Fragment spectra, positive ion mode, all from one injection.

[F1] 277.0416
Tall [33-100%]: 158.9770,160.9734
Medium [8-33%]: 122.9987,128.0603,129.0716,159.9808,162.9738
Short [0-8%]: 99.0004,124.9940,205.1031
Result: Tentative composition C10H14ClN2O3S+. It comes off at 5.1 min.
Peak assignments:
- 122.9987 C7H4Cl+
- 124.9940 C2H6ClN2S+
- 158.9770 C5H4ClN2S+
- 160.9734 C4H2ClN2O3+
- 162.9738 C4H4ClN2OS+

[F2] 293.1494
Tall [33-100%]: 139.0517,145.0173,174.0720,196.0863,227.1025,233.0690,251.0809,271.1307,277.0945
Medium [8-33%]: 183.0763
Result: Probably not a sample metabolite as such: calcium adduct ion, CaC15H25O3+. It comes off at 3.5 min.

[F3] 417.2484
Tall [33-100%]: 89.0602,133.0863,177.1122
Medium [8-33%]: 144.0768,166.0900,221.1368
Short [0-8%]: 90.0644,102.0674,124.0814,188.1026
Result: Probably not a sample metabolite as such: magnesium adduct ion, MgC13H37N4O9+. It comes off at 3.9 min.

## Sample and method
Organism: Homo sapiens
Mass spectrometer: maXis
Study design: Stool and serum metabolomes of patients with inflammatory bowel disease (Crohn's disease, ulcerative colitis) and healthy controls were profiled by untargeted LC-MS/MS. The design compares disease groups and sample types to find molecular signatures of Crohn's disease location and severity.
Clinical group: ulcerative colitis
Material: feces
Project: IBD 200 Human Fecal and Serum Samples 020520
